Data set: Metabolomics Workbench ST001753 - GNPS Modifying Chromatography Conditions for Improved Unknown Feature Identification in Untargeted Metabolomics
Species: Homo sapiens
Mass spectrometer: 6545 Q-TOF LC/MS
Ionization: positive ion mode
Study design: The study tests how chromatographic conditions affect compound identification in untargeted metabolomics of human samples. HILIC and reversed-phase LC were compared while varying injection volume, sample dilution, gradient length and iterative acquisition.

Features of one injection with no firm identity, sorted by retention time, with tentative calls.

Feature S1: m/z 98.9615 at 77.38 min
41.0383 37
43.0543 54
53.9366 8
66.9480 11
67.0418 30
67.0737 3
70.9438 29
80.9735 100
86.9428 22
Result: Likely inorganic or metal-containing ion. A better scan would help confirm this.

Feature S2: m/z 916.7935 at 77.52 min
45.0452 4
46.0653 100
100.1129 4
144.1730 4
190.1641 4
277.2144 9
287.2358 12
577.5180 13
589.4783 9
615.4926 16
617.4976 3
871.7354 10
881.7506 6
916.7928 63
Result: Best ion formula, uncertain: C57H106NO7+.
Fragment ions: 277.2144 C18H29O2+; 287.2358 C20H31O+; 577.5180 C37H69O4+; 871.7354 C55H99O7+ loss of C2H7N; 916.7928 C57H106NO7+ precursor

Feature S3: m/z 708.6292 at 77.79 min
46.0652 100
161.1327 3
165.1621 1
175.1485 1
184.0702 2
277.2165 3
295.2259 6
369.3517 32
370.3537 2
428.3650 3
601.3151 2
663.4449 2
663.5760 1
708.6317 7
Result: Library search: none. Candidate ion formulas, none certain: C47H82NO3+ (73% of fragment height). Assuming C47H82NO3+: assigned ions: 369.3517 C27H45+, 295.2259 C18H31O3+.

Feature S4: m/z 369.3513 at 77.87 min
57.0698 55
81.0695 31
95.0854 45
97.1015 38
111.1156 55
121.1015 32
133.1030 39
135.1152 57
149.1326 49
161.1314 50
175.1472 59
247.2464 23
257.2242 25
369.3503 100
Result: Ion formula C27H45+; adduct and structure open.

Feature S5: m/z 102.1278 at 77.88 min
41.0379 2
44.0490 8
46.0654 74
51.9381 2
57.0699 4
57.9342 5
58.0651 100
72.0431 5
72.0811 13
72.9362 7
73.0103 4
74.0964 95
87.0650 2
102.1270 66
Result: [M+H]+ of C6H15N; a weak lead is Triethylamine, CCN(CC)CC or something close to it. Class: Organonitrogen compounds.
Fragment ions: 44.0490 C2H6N+ loss of C4H10; 46.0654 C2H8N+ loss of C4H8; 58.0651 C3H8N+ loss of C3H8; 72.0811 C4H10N+ loss of C2H6; 74.0964 C4H12N+ loss of C2H4; 102.1270 C6H16N+ precursor
Possible structures for C6H15N [M+H]+ (probability): Triethylamine, CCN(CC)CC: 0.47; none of these: 0.53

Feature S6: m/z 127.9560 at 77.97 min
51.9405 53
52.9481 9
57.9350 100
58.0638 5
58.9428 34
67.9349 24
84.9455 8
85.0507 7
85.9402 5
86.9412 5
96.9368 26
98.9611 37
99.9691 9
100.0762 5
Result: Likely inorganic or metal-containing ion.

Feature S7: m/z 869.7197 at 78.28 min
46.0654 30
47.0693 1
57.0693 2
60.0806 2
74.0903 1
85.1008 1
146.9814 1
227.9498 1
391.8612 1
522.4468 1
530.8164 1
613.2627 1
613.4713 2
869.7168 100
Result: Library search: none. No confident formula. Fragments with one fitting formula: 60.0806 C3H10N+, 57.0693 C4H9+, 46.0654 C2H8N+.

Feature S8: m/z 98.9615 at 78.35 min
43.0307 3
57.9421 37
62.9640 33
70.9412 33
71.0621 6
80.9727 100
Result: Likely inorganic or metal-containing ion.
